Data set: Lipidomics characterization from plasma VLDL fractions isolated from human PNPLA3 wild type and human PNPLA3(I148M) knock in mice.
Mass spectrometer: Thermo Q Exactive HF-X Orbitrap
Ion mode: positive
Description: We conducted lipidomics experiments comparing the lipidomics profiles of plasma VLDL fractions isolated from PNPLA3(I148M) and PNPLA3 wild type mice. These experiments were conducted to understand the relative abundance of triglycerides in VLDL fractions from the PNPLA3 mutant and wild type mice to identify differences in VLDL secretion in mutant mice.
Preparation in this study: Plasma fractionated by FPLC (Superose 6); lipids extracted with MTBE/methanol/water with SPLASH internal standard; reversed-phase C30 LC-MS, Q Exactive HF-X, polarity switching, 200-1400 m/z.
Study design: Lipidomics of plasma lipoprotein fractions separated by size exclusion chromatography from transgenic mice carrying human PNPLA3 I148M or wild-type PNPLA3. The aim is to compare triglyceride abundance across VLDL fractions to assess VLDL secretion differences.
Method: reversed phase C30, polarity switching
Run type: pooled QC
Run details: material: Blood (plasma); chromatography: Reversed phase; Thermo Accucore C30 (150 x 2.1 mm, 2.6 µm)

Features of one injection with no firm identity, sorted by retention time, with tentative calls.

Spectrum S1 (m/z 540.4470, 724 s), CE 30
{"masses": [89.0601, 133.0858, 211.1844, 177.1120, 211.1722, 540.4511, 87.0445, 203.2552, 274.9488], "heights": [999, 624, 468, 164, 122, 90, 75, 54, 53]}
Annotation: Tentatively CCCCCCCCCCCCCCOCCOCCOCCOCCOCCOCCOCCO or a related isomer (C28H58O8, [M+NH4]+).
Ranked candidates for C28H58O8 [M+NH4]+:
- CCCCCCCCCCCCCCOCCOCCOCCOCCOCCOCCOCCO (34%)
- not listed (66%)
Annotated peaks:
- 540.4511 = C28H62NO8+ precursor
- 87.0445 = C4H7O2+

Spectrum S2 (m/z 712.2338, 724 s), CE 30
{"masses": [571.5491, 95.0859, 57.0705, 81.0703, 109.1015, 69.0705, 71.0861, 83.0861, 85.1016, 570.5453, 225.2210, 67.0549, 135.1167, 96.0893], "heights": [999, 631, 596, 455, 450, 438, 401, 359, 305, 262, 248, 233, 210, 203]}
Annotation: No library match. Formula: undetermined. Small ions: 135.1167 C10H15+, 109.1015 C8H13+, 95.0859 C7H11+, 85.1016 C6H13+, 83.0861 C6H11+, 81.0703 C6H9+. The spectrum may be mixed.

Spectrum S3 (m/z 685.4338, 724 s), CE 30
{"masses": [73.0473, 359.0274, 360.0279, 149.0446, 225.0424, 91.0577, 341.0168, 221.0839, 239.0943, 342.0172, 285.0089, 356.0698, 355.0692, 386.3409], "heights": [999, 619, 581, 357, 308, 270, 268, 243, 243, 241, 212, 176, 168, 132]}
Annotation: Composition C42H63NaO4P+; not identified further. This ion alone may not settle the call. The spectrum may be mixed.

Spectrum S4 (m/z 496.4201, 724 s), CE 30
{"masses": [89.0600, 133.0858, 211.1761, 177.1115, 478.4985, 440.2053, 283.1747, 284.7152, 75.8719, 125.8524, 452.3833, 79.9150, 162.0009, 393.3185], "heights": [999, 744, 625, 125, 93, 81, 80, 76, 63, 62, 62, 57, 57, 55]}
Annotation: C26H58NO7+; most likely C26H54O7 as [M+NH4]+. No structure assigned. This scan alone may not settle the call.
Ranked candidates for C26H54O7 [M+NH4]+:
- 3,6,9,12,15,18-Hexaoxadotriacontan-1-ol, CCCCCCCCCCCCCCOCCOCCOCCOCCOCCOCCO (28%)
- CCCCCCCCCCCCC(C)OCCOCCOCCOCCOCCOCCO (in silico) (5%)
- not listed (67%)
Annotated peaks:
- 283.1747 = C12H27O7+

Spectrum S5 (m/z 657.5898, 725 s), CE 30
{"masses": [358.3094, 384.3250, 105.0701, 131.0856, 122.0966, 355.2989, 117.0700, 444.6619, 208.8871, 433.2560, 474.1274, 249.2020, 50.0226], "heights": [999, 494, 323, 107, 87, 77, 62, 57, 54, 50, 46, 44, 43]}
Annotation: Tentative composition C42H77N2O3+.

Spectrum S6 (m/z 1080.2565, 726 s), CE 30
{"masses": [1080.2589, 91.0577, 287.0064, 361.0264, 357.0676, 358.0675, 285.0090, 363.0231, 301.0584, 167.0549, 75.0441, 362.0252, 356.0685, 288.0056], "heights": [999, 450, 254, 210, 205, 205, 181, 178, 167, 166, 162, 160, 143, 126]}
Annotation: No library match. Formula: undetermined. Small ions: 75.0441 C3H7O2+.

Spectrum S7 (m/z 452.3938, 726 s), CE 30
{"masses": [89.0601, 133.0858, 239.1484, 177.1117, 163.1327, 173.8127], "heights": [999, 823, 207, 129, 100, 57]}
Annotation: Tentatively CCCCCCCCCCCCCCOCCOCCOCCOCCOCCO or a related isomer (C24H50O6, [M+NH4]+).
Ranked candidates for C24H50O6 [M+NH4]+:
- CCCCCCCCCCCCCCOCCOCCOCCOCCOCCO (43%)
- not listed (57%)
Annotated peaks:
- 239.1484 = C10H23O6+
- 163.1327 = C8H19O3+

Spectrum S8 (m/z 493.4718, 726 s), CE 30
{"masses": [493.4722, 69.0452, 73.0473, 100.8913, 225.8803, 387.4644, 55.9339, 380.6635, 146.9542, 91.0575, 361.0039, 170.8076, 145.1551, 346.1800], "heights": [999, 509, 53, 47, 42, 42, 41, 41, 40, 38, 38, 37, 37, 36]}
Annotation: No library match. Tentative formulas, best first: C31H61N2O2+, score 0.10. Small ions: 69.0452 C3H5N2+.

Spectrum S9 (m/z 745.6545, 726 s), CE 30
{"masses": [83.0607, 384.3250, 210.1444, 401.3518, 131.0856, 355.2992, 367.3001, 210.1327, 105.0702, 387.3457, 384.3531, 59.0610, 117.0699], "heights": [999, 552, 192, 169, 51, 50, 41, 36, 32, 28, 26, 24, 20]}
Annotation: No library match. Formula: undetermined. Small ions: 131.0856 C10H11+, 83.0607 C4H7N2+. The spectrum may be mixed.

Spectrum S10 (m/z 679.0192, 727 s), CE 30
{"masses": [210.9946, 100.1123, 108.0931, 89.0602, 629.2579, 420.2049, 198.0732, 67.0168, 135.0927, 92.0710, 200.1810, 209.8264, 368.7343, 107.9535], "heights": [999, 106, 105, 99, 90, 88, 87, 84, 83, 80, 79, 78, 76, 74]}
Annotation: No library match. Formula: undetermined. Small ions: 100.1123 C6H14N+, 92.0710 C3H10NO2+, 89.0602 C4H9O2+.

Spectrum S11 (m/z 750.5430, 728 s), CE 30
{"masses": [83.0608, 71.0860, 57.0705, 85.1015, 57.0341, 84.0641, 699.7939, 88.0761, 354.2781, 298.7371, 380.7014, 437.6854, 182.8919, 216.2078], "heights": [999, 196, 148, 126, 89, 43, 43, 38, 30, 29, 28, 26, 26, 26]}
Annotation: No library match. Formula: undetermined. Small ions: 85.1015 C6H13+, 83.0608 C4H7N2+, 71.0860 C5H11+. The spectrum may be mixed.

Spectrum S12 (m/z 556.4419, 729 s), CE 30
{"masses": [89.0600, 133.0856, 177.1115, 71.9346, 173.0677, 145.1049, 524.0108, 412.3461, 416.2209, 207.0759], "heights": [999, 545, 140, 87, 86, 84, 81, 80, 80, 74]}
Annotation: Tentatively Octaethylene glycol monododecyl ether, CCCCCCCCCCCCOCCOCCOCCOCCOCCOCCOCCOCCO or a related isomer (C28H58O9, [M+NH4]+).
Ranked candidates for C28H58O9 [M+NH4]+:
- Octaethylene glycol monododecyl ether, CCCCCCCCCCCCOCCOCCOCCOCCOCCOCCOCCOCCO (44%)
- not listed (56%)
Annotated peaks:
- 177.1115 = C8H17O4+
- 133.0856 = C6H13O3+
- 89.0600 = C4H9O2+

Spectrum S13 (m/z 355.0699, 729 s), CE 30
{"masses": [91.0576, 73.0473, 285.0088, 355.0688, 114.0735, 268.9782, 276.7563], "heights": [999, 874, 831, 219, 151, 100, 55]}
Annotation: Likely siloxane background ion.

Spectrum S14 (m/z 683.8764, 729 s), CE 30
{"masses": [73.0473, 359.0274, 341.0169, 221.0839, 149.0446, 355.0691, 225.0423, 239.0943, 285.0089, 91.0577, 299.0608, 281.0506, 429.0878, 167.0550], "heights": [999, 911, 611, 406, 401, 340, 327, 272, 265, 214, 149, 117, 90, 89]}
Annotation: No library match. Formula: undetermined. Small ions: 149.0446 C5H9O5+. The spectrum may be mixed.

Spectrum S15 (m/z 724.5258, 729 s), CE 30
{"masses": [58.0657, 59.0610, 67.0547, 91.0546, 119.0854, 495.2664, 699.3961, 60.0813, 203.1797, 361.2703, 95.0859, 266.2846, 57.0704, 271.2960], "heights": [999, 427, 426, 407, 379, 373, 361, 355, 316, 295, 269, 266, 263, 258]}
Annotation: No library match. Formula: undetermined. Small ions: 119.0854 C9H11+, 95.0859 C7H11+, 91.0546 C7H7+, 67.0547 C5H7+, 60.0813 C3H10N+, 57.0704 C4H9+. Commonly read as 91.0546 (benzyl or tropylium), though other structures fit. The spectrum may be mixed.

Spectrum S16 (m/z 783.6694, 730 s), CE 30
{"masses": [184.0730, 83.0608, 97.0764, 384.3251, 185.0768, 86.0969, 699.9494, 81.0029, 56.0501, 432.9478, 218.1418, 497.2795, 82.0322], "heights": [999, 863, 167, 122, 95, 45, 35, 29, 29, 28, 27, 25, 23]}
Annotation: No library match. Formula: undetermined. Small ions: 97.0764 C5H9N2+, 83.0608 C4H7N2+.

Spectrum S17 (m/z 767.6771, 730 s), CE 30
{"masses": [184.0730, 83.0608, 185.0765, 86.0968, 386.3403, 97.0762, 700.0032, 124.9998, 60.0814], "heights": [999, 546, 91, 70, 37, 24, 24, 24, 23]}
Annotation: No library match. Formula: undetermined. Small ions: 86.0968 C5H12N+, 83.0608 C4H7N2+.

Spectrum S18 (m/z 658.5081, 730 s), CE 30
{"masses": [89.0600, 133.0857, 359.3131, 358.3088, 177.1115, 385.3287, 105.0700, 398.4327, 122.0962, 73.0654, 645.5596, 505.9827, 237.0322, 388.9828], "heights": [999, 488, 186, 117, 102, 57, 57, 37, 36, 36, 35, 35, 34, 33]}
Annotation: C33H72NO11+; most likely C33H68O11 as [M+NH4]+. No structure assigned.
Ranked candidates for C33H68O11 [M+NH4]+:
- C13-Alcohol-10-ethoxylate, CCCCCCCCCCCCCOCCOCCOCCOCCOCCOCCOCCOCCOCCOCCO (11%)
- CCCCCCCCCCCC(C)OCCOCCOCCOCCOCCOCCOCCOCCOCCOCCO (11%)
- CC(C)CCCCCCCCCCOCCOCCOCCOCCOCCOCCOCCOCCOCCOCCO (5%)
- not listed (73%)
Annotated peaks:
- 177.1115 = C8H17O4+
- 133.0857 = C6H13O3+
- 105.0700 = C8H9+
- 89.0600 = C4H9O2+

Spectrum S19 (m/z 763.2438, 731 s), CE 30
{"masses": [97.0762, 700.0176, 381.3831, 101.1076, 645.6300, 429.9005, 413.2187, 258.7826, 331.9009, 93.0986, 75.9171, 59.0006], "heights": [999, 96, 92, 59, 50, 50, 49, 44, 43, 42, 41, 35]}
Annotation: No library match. Formula: undetermined. Small ions: 101.1076 C5H13N2+, 97.0762 C5H9N2+.

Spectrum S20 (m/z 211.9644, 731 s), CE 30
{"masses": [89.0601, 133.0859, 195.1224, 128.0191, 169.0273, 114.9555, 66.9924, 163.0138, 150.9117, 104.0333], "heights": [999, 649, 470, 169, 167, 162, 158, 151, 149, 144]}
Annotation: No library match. Formula: undetermined. The spectrum may be mixed.

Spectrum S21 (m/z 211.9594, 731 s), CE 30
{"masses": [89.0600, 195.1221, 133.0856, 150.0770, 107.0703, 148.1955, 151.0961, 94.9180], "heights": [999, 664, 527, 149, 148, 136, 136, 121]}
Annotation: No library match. Formula: undetermined. The spectrum may be mixed.

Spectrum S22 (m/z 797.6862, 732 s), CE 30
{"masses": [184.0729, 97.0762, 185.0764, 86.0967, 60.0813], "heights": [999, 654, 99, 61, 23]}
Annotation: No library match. Formula: undetermined. Small ions: 97.0762 C5H9N2+, 86.0967 C5H12N+. The spectrum may be mixed.

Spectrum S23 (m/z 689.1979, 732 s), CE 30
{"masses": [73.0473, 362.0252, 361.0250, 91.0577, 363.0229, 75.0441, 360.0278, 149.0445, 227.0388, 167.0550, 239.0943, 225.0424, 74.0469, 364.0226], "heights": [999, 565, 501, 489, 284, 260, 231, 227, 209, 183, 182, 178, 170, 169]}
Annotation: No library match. Formula: undetermined. Small ions: 149.0445 C5H9O5+, 75.0441 C3H7O2+.

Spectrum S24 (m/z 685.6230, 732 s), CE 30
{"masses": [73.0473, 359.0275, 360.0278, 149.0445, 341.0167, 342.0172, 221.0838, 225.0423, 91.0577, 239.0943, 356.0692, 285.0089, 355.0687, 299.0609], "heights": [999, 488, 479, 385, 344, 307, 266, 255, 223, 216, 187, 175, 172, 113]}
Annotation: Likely siloxane background ion. The spectrum may be mixed.

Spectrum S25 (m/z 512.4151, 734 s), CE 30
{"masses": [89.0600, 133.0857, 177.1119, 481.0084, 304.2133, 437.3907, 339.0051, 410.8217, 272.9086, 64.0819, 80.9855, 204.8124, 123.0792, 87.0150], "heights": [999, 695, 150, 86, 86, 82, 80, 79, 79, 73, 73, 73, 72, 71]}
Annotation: Tentative composition C26H58NO8+. This spectrum alone may not be enough to confirm it.
Ranked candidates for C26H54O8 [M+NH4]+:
- Dodecylheptaglycol, CCCCCCCCCCCCOCCOCCOCCOCCOCCOCCOCCO (32%)
- not listed (68%)
Annotated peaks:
- 177.1119 = C8H17O4+
- 133.0857 = C6H13O3+
- 89.0600 = C4H9O2+

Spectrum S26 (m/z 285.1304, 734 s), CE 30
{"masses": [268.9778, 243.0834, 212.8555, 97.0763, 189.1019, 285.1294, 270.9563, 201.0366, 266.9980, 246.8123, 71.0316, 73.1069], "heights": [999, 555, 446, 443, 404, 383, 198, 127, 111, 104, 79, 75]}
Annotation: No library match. Formula: undetermined. Neutral losses: C3H6 to 243.0834.

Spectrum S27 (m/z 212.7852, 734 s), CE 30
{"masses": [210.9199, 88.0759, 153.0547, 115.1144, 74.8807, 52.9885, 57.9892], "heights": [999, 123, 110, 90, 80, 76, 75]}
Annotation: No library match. Formula: undetermined. The spectrum may be mixed.

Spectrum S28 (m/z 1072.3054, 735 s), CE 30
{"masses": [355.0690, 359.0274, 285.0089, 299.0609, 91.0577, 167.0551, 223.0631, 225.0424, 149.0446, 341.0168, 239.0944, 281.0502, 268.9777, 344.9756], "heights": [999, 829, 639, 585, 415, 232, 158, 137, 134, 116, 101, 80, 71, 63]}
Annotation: Likely siloxane background ion.

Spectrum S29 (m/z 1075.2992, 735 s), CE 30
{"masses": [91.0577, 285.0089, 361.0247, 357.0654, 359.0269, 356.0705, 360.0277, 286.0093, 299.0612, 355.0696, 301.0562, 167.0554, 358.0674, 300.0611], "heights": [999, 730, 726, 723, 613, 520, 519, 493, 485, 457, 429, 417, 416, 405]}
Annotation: Likely siloxane background ion.
